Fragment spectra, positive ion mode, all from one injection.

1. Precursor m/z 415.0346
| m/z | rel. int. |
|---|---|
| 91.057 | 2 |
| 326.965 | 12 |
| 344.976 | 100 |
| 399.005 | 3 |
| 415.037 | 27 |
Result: Likely inorganic or metal-containing ion. This scan alone may not settle the call. Retention time: 56.2 min.

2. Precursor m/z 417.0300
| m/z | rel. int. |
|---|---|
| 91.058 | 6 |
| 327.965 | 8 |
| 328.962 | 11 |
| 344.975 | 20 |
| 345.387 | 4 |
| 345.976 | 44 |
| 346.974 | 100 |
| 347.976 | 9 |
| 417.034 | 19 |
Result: Likely inorganic or metal-containing ion. Retention time: 56.2 min.

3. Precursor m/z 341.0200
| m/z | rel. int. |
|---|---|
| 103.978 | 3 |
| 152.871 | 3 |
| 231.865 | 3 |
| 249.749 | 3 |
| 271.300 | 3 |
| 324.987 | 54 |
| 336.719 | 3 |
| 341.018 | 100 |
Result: Likely inorganic or metal-containing ion. Retention time: 56.3 min.

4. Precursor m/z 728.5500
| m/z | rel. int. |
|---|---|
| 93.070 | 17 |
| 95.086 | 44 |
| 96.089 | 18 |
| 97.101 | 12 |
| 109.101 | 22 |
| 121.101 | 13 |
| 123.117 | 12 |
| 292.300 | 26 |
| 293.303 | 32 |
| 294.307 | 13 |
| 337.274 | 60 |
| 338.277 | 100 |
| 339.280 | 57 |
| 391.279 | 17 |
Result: By mass alone: 123.117 C9H15+, 121.101 C9H13+, 109.101 C8H13+, 97.101 C7H13+, 95.086 C7H11+, 93.070 C7H9+. Retention time: 56.9 min.

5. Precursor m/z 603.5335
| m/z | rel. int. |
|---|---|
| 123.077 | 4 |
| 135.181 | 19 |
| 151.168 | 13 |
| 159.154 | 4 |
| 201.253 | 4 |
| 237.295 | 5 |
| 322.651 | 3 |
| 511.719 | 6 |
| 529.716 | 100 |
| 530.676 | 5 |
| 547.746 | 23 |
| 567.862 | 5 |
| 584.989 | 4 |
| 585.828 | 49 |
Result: Best ion formula, uncertain: C39H71O4+. Retention time: 57.0 min.

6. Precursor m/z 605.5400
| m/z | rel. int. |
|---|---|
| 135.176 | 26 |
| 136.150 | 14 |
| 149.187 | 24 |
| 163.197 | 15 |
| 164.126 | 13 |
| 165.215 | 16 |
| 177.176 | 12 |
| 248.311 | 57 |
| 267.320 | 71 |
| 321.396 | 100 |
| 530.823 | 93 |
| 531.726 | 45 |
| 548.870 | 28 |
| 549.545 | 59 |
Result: Best ion formula, uncertain: C39H71O4+. The selected precursor is its M+2 isotope peak. Retention time: 57.1 min.

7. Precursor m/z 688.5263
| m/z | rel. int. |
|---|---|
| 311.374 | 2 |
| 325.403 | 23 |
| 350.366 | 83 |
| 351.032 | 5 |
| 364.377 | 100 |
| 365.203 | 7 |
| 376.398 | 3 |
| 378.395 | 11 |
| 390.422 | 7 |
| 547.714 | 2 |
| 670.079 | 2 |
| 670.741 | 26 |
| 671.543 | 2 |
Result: Composition C38H75NO7P+; not identified further. This scan alone may not settle the call. Some main peaks are unassigned, so the spectrum may be mixed. Retention time: 57.1 min.

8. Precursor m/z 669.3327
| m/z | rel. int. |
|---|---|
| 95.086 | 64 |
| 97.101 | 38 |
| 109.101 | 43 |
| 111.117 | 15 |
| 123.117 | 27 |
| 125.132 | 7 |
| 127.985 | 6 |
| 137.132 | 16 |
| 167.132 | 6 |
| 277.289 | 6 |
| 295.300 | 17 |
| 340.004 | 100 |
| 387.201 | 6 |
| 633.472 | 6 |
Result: By mass alone: 137.132 C10H17+, 125.132 C9H17+, 123.117 C9H15+, 111.117 C8H15+, 109.101 C8H13+, 97.101 C7H13+, 95.086 C7H11+. Retention time: 57.1 min.

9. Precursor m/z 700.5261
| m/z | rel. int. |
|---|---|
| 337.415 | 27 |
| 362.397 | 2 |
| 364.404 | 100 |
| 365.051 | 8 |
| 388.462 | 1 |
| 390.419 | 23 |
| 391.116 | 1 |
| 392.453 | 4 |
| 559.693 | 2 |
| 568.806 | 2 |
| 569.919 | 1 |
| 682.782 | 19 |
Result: Best ion formula, uncertain: C39H75NO7P+. This scan alone may not settle the call. Retention time: 57.4 min.

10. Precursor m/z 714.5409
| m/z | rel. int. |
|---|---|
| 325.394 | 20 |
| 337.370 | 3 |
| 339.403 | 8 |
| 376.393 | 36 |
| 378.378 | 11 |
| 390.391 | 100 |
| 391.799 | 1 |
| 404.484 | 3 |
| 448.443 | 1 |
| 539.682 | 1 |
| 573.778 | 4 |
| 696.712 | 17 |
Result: Composition C40H77NO7P+; not identified further. This scan alone may not settle the call. Some main peaks are unassigned, so the spectrum may be mixed. Retention time: 57.4 min.

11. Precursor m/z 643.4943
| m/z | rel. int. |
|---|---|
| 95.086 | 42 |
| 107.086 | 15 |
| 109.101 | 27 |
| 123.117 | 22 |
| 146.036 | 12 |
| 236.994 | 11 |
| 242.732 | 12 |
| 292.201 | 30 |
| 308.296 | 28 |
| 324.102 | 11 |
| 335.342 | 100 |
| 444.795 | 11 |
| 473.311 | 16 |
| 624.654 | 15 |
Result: Best ion formula, uncertain: C40H67O6+. This scan alone may not settle the call. Retention time: 57.9 min.

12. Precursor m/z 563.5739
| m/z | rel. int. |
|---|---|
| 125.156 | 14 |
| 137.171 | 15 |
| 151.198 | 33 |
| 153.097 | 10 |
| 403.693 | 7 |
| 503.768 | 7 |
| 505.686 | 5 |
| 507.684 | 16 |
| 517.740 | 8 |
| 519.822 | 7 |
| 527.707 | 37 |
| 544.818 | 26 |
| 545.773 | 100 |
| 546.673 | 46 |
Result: Likely inorganic or metal-containing ion. Retention time: 58.0 min.

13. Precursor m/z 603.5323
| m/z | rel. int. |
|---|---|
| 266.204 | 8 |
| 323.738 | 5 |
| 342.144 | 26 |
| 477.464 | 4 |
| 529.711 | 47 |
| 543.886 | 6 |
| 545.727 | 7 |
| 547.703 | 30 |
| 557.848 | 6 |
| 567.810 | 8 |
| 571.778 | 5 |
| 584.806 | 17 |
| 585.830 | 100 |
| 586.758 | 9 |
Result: Likely inorganic or metal-containing ion. Retention time: 58.0 min.

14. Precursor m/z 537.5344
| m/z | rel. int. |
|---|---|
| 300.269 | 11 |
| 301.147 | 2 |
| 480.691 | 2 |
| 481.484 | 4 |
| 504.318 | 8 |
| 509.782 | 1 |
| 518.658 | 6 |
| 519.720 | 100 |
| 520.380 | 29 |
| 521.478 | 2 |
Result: Composition C34H69N2O2+; not identified further. This scan alone may not settle the call. Some main peaks are unassigned, so the spectrum may be mixed. Retention time: 58.1 min.

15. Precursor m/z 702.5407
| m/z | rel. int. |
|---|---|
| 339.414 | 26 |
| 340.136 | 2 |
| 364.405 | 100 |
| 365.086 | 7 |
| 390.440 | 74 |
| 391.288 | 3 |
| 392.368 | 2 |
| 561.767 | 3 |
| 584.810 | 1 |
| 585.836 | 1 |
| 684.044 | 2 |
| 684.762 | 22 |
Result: Composition C39H77NO7P+; not identified further. This scan alone may not settle the call. Retention time: 58.2 min.

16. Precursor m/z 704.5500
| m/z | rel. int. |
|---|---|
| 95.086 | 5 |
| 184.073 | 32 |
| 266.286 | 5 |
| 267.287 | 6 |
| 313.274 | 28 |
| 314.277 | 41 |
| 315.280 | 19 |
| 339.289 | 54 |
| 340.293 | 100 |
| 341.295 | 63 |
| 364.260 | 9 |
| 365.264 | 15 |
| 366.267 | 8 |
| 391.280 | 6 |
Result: Best ion formula, uncertain: C39H77NO7P+. The selected precursor is its M+2 isotope peak. Retention time: 58.2 min.

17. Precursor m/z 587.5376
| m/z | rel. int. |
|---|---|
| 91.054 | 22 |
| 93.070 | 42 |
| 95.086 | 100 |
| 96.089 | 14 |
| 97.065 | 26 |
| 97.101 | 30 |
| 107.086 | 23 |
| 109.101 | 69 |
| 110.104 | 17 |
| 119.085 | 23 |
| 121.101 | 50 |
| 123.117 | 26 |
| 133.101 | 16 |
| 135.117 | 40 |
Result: Best ion formula, uncertain: C39H71O3+. Retention time: 58.6 min.
Fragment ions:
m/z 135.117 C10H15+
m/z 133.101 C10H13+
m/z 123.117 C9H15+
m/z 121.101 C9H13+
m/z 119.085 C9H11+
m/z 109.101 C8H13+
m/z 107.086 C8H11+
m/z 97.101 C7H13+
m/z 97.065 C6H9O+
m/z 95.086 C7H11+
m/z 93.070 C7H9+
m/z 91.054 C7H7+

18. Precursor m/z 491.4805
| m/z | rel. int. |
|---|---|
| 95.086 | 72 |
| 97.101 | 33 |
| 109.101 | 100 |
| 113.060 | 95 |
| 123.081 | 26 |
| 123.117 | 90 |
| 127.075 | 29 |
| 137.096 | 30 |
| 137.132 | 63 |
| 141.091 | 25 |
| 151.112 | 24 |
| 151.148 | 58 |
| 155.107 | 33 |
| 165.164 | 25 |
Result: Ion C33H63O2+, likely [M+H]+ of C33H62O2; structure open. Retention time: 58.8 min.
Chance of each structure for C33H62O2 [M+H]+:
CCCCCCCCCCCCCCCCCCCCCCCCCCCCC1=CC(C)OC1=O (in silico), p=13%
not listed, p=87%
Fragment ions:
m/z 165.164 C12H21+
m/z 155.107 C9H15O2+
m/z 151.148 C11H19+
m/z 151.112 C10H15O+
m/z 141.091 C8H13O2+
m/z 137.132 C10H17+
m/z 137.096 C9H13O+
m/z 127.075 C7H11O2+
m/z 123.117 C9H15+
m/z 123.081 C8H11O+
m/z 113.060 C6H9O2+
m/z 109.101 C8H13+
m/z 97.101 C7H13+
m/z 95.086 C7H11+

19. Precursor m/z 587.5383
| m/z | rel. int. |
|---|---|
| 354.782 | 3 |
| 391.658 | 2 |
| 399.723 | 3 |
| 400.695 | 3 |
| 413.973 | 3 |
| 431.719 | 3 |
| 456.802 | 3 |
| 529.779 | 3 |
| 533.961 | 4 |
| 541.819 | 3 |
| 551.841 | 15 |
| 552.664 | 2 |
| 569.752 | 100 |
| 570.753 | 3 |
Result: Likely inorganic or metal-containing ion. Retention time: 58.8 min.

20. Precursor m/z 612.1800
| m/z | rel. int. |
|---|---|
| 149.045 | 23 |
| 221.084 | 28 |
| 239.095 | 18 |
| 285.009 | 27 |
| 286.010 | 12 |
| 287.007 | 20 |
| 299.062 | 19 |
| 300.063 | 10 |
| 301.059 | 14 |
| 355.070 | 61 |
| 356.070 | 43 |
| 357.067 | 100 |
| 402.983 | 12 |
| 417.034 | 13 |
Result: Likely siloxane background ion. This scan alone may not settle the call. Retention time: 59.2 min.

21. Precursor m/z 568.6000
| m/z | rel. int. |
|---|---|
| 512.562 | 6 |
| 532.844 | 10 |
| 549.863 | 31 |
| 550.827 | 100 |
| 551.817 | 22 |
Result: Likely inorganic or metal-containing ion. Retention time: 59.3 min.

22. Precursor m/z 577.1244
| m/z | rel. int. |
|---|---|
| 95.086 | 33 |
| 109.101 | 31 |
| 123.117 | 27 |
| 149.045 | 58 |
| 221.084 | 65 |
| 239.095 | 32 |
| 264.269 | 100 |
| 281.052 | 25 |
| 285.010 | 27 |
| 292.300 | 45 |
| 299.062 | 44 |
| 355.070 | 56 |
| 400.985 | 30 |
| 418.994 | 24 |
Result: By mass alone: 123.117 C9H15+, 109.101 C8H13+, 95.086 C7H11+. Retention time: 59.3 min.

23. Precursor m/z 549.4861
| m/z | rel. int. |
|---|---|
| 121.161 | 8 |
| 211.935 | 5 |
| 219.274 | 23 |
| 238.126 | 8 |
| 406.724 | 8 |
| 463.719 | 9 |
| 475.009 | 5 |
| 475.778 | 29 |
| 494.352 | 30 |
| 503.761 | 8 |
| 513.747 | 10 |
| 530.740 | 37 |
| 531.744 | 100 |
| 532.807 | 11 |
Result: Composition C35H65O4+; not identified further. This scan alone may not settle the call. Retention time: 59.3 min.

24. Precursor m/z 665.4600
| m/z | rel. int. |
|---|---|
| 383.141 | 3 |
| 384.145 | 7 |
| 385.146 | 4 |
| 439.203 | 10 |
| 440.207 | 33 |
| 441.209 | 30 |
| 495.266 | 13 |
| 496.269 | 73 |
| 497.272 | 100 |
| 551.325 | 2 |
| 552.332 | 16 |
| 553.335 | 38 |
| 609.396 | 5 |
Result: Best ion formula, uncertain: C42H64O4P+. The selected precursor is its M+2 isotope peak. Retention time: 59.4 min.

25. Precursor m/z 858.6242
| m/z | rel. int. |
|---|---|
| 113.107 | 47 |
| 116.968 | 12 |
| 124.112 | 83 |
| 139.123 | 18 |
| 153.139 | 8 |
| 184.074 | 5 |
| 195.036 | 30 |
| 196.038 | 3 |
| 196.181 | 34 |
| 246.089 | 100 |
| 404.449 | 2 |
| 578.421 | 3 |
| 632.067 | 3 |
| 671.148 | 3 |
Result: By mass alone: 153.139 C9H17N2+, 139.123 C8H15N2+, 124.112 C8H14N+, 113.107 C6H13N2+. Retention time: 59.4 min.

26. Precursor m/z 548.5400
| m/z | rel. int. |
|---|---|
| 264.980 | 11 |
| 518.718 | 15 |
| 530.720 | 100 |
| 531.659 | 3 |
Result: Composition C36H70NO2+; not identified further. This scan alone may not settle the call. Some main peaks are unassigned, so the spectrum may be mixed. Retention time: 59.6 min.

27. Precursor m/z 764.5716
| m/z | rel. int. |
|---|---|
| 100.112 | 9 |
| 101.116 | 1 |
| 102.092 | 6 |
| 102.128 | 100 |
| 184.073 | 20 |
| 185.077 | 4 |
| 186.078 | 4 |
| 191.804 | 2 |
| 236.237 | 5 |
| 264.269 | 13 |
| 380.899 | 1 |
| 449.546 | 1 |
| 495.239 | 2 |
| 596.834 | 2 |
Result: By mass alone: 102.128 C6H16N+, 102.092 C5H12NO+, 100.112 C6H14N+. Retention time: 59.6 min.

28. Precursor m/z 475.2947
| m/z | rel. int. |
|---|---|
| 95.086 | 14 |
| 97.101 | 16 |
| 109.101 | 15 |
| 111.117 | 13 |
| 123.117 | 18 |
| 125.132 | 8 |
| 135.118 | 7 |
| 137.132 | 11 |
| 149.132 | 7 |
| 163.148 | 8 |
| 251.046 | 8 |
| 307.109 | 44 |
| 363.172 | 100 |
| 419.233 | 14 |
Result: Mass differences fit C4H8 to 419.233. Tentative formulas, best first: C30H39N2O3+ (96% of fragment height); C28H44O4P+ (96% of fragment height). If right, neutral C30H38N2O3, [M+H]+. Assuming C30H39N2O3+: main product ions: 419.233 C26H31N2O3+, 363.172 C22H23N2O3+, 307.109 C18H15N2O3+, 163.148 C12H19+, 149.132 C11H17+, 137.132 C10H17+, 135.118 C10H15+, 125.132 C9H17+, 123.117 C9H15+, 111.117 C8H15+, 109.101 C8H13+, 97.101 C7H13+, 95.086 C7H11+. Retention time: 59.8 min.

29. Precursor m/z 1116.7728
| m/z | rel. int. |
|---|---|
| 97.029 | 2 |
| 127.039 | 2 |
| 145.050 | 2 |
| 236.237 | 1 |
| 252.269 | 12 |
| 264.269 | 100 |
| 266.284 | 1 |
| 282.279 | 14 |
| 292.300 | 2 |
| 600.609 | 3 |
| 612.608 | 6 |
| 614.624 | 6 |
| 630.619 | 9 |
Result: Tentatively iGb3Cer d18:1/24:1, CCCCCCCCC=CCCCCCCCCCCCCCC(=O)NC(COC1OC(CO)C(OC2OC(CO)C(O)C(OC3OC(CO)C(O)C(O)C3O)C2O)C(O)C1O)C(O)C=CCCCCCCCCCCCCC or a related isomer (C60H111NO18, [M+H-H2O]+). Retention time: 59.9 min.
Fragment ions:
m/z 630.619 C42H80NO2+
m/z 614.624 C42H80NO+
m/z 282.279 C18H36NO+
m/z 264.269 C18H34N+
m/z 252.269 C17H34N+

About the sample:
Species: Homo sapiens
Instrument: LTQ Orbitrap Velos
Method: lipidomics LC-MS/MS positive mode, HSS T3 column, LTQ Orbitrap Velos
Material: primary human airway epithelial cells
Treatment: icMERS-CoV infection
Time: 12 h
Project: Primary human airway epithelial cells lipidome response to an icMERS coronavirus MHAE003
